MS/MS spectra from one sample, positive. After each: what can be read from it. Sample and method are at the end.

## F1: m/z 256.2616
45.036[48]
55.054[62] = C4H7+
57.070[169] = C4H9+
59.036[63]
71.085[55] = C5H11+
81.082[80]
88.075[114] = C4H10NO+
97.101[59] = C7H13+
102.093[79]
130.125[77]
146.977[51]
192.179[49]
224.155[46]
256.264[999] = C16H34NO+ precursor
Result: Likely formula C16H33NO ([M+H]+, ion C16H34NO+). Retention 11.7 min.
Ranked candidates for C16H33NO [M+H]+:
Palmitamide, CCCCCCCCCCCCCCCC(N)=O 0.29
not listed 0.71

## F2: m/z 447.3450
57.071[257]
69.070[158] = C5H9+
83.085[148] = C6H11+
137.061[236]
151.074[306]
167.071[999] = C9H11O3+
168.072[141]
189.126[123]
205.085[283] = C12H13O3+
206.090[116]
208.108[125]
429.335[188] = C28H45O3+ (H2O lost)
430.347[164]
447.346[689] = C28H47O4+ precursor
Result: Best ion formula, uncertain: C28H47O4+. Retention 11.2 min.
Ranked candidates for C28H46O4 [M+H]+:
13'-Carboxy-gamma-tocopherol, Cc1c(O)cc2c(c1C)OC(C)(CCCC(C)CCCC(C)CCCC(C)C(=O)O)CC2 0.07
Cc1cc(O)cc2c1OC(C)(CCCC(C)CCCC(C)CCC(C)C(C)C(=O)O)CC2 0.04
not listed 0.89

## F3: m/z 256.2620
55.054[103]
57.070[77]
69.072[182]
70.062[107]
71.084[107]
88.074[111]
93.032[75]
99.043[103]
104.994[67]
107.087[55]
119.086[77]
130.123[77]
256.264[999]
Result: Ion formula C16H34NO+; adduct and structure open. Retention 11.7 min.

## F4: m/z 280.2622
55.054[999] = C4H7+
57.070[248] = C4H9+
69.069[667] = C5H9+
81.069[695] = C6H9+
83.085[575] = C6H11+
93.070[220] = C7H9+
95.086[777]
97.100[294]
100.075[267] = C5H10NO+
109.100[325] = C8H13+
121.100[260] = C9H13+
149.023[598]
179.181[231]
245.225[342] = C18H29+ (H2O + NH3 lost)
Result: A weak lead: FA 18:2 amide, C18H33NO, [M+H]+. Retention 10.7 min.

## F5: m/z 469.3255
187.036[999] = C9H8NaO3+
469.329[835] = C28H46NaO4+ precursor
Result: Best ion formula, uncertain: C28H46NaO4+. Another ion of the same compound would help confirm this. Retention 11.3 min.

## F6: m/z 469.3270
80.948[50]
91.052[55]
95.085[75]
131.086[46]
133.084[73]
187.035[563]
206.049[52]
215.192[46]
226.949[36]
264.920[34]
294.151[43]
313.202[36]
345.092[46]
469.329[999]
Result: Best ion formula, uncertain: C28H46NaO4+. Another ion of the same compound would help confirm this. Retention 11.6 min.

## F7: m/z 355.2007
57.070[77] = C4H9+
59.061[79] = C2H7N2+
72.005[92]
73.086[75]
80.951[98]
84.080[195] = C5H10N+
86.097[999] = C5H12N+
91.054[475] = C7H7+
112.075[120] = C6H10NO+
160.074[101]
247.147[150] = C19H19+
336.241[105]
353.267[81]
355.202[135] = C21H27N2O3+ precursor
Result: Best ion formula, uncertain: C21H27N2O3+. A better scan would help confirm this. Retention 12.7 min.

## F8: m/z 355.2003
55.055[92]
84.080[103] = C5H10N+
86.096[999] = C5H12N+
90.979[108]
91.053[738] = C7H7+
92.060[71]
99.079[48]
105.068[76]
177.103[60] = C10H13N2O+
247.146[82]
263.141[167]
264.125[87]
280.112[105]
355.198[147] = C21H27N2O3+ precursor
Result: Ion formula C21H27N2O3+; adduct and structure open. A better scan would help confirm this. Retention 11.1 min.

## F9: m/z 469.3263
187.036[983] = C9H8NaO3+
188.040[75]
469.329[999] = C28H46NaO4+ precursor
Result: Best ion formula, uncertain: C28H46NaO4+. Another ion of the same compound would help confirm this. Retention 11.4 min.

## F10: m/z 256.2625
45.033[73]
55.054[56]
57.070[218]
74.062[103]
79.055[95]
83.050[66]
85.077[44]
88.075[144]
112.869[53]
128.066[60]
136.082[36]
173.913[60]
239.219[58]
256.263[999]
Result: Likely formula C16H33NO ([M+H]+, ion C16H34NO+). Retention 11.7 min.

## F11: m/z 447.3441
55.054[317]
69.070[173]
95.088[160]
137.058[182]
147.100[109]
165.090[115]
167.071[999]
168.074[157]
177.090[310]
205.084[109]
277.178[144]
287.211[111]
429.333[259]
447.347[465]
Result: Ion formula C28H47O4+; adduct and structure open. Retention 11.8 min.

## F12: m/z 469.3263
71.086[55] = C5H11+
80.948[84]
89.060[147]
99.119[52]
133.083[63]
135.075[63]
156.093[63]
161.131[86]
187.036[999] = C9H8NaO3+
188.036[75]
266.908[55]
276.937[65]
467.194[94]
469.328[738] = C28H46NaO4+ precursor
Result: Best ion formula, uncertain: C28H46NaO4+. Another ion of the same compound would help confirm this. Retention 11.2 min.

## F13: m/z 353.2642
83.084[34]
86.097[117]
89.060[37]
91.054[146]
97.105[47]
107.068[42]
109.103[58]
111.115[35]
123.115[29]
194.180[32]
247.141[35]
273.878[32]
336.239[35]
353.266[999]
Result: Precursor loses NH3 to 336.239. By mass alone: 91.054 C7H7+, 89.060 C4H9O2+, 86.097 C5H12N+. Often a marker: 91.054 (benzyl or tropylium), 89.060 (polyethylene glycol unit), 86.097 (leucine or isoleucine immonium); isomers are possible. No formula scored well. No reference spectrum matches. Retention 12.3 min.

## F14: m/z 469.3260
89.058[105]
104.991[41]
187.037[971] = C9H8NaO3+
189.044[43]
205.047[49] = C9H10NaO4+
283.176[51]
363.198[40]
469.329[999] = C28H46NaO4+ precursor
Result: Best ion formula, uncertain: C28H46NaO4+. Another ion of the same compound would help confirm this. Retention 11.3 min.

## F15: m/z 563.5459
97.102[120] = C7H13+
111.115[145]
114.094[63]
125.099[59]
145.034[58]
163.148[64] = C12H19+
177.055[91]
177.082[62]
177.162[121]
247.242[152] = C18H31+
270.891[64]
282.278[999] = C18H36NO+
283.284[59]
348.016[64]
Result: Best ion formula, uncertain: C36H71N2O2+. A better scan would help confirm this. Retention 12.5 min.

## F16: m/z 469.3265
172.133[54]
187.036[999] = C9H8NaO3+
187.061[57]
221.142[47]
226.947[48]
253.106[50]
403.174[47]
469.326[753] = C28H46NaO4+ precursor
Result: Best ion formula, uncertain: C28H46NaO4+. Another ion of the same compound would help confirm this. Retention 11.6 min.

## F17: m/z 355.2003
86.096[469] = C5H12N+
87.102[137]
91.054[999] = C7H7+
97.100[107] = C7H13+
112.073[95]
113.042[64]
121.067[98]
121.103[159]
136.124[88]
144.082[68]
160.076[83] = C10H10NO+
247.150[127]
263.138[198] = C14H19N2O3+ (C7H8 lost)
355.201[193] = C21H27N2O3+ precursor
Result: Ion formula C21H27N2O3+; adduct and structure open. A better scan would help confirm this. Retention 12.0 min.

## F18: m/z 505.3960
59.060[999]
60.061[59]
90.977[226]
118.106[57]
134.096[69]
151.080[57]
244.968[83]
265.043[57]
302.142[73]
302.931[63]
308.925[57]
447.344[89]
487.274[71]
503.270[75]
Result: By mass alone: 134.096 C9H12N+, 59.060 C2H7N2+. Candidate ion formulas, none certain: C30H53N2O4+, score 0.11. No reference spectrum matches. Retention 11.2 min.

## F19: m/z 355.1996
49.046[61]
64.977[71]
84.081[48] = C5H10N+
86.059[48] = C4H8NO+
86.096[999] = C5H12N+
91.054[423] = C7H7+
113.133[70] = C8H17+
128.109[60]
160.074[50]
190.048[48]
194.065[70]
226.953[48]
249.122[55] = C13H17N2O3+
355.202[194] = C21H27N2O3+ precursor
Result: Best ion formula, uncertain: C21H27N2O3+. A better scan would help confirm this. Retention 12.6 min.

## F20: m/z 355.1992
72.914[127]
82.946[62]
84.079[96]
86.096[999] = C5H12N+
90.977[84]
91.054[154] = C7H7+
104.992[127]
105.071[72]
127.113[142]
227.174[60]
251.121[50]
308.118[53]
339.261[74]
355.201[190] = C21H27N2O3+ precursor
Result: Ion formula C21H27N2O3+; adduct and structure open. A better scan would help confirm this. Retention 12.0 min.

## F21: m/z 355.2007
81.069[85] = C6H9+
83.087[142]
84.080[73] = C5H10N+
86.096[959] = C5H12N+
87.097[97]
91.054[999] = C7H7+
92.056[178]
112.074[125]
113.077[95]
117.073[78]
175.150[80]
200.953[85]
247.146[102]
303.162[99]
Result: Best ion formula, uncertain: C21H27N2O3+. A better scan would help confirm this. Retention 12.6 min.

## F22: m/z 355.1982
57.069[107] = C4H9+
86.096[999] = C5H12N+
91.053[387] = C7H7+
109.101[86] = C8H13+
127.113[123]
132.986[139]
158.019[55]
178.084[65]
253.139[97]
263.144[81]
264.143[81]
266.895[65]
355.201[196] = C21H27N2O3+ precursor
Result: Best ion formula, uncertain: C21H27N2O3+. A better scan would help confirm this. Retention 11.6 min.

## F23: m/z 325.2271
46.987[100]
56.049[133] = C3H6N+
83.049[193] = C5H7O+
84.080[160] = C5H10N+
86.097[999] = C5H12N+
91.054[339] = C7H7+
92.055[100]
98.983[464]
174.993[90]
197.158[90]
215.026[100]
233.163[157]
291.196[144]
325.228[269] = C21H29N2O+ precursor
Result: Best ion formula, uncertain: C21H29N2O+. A better scan would help confirm this. Retention 12.6 min.

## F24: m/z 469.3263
187.037[999] = C9H8NaO3+
188.039[67]
205.046[43] = C9H10NaO4+
469.329[761] = C28H46NaO4+ precursor
Result: Best ion formula, uncertain: C28H46NaO4+. Another ion of the same compound would help confirm this. Retention 11.4 min.

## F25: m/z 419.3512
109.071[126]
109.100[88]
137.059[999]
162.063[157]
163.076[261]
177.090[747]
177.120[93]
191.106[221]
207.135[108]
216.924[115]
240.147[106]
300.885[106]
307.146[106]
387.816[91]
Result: Candidate ion formulas, none certain: C27H47O3+, score 0.31. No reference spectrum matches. Retention 12.7 min.

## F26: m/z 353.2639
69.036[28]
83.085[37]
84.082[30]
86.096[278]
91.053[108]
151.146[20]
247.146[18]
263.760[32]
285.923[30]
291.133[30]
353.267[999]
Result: By mass alone: 91.053 C7H7+, 86.096 C5H12N+, 83.085 C6H11+. Often a marker: 91.053 (benzyl or tropylium), 86.096 (leucine or isoleucine immonium); isomers are possible. No formula scored well. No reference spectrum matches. Retention 12.3 min.

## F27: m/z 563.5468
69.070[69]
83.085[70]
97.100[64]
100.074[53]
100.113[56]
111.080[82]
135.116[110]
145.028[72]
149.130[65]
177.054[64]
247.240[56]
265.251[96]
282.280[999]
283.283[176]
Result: Ion formula C36H71N2O2+; adduct and structure open. A better scan would help confirm this. Retention 12.5 min.

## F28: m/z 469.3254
187.036[874] = C9H8NaO3+
188.040[48]
469.329[999] = C28H46NaO4+ precursor
Result: Best ion formula, uncertain: C28H46NaO4+. Another ion of the same compound would help confirm this. Retention 11.3 min.

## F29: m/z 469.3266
187.036[999] = C9H8NaO3+
188.040[75]
469.328[856] = C28H46NaO4+ precursor
Result: Best ion formula, uncertain: C28H46NaO4+. Another ion of the same compound would help confirm this. Retention 11.3 min.

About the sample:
Species: Nepenthes x ventrata
Instrument: Bruker Daltonics maXis series
Study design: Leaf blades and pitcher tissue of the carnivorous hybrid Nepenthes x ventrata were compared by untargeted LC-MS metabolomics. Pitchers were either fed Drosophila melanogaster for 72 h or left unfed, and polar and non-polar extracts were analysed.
Method: diluted 1:10 injection, positive mode
Time: 0 h
Extract: non-polar (MTBE)
Treatment: untreated (no prey)
Material: leaf blade
Study: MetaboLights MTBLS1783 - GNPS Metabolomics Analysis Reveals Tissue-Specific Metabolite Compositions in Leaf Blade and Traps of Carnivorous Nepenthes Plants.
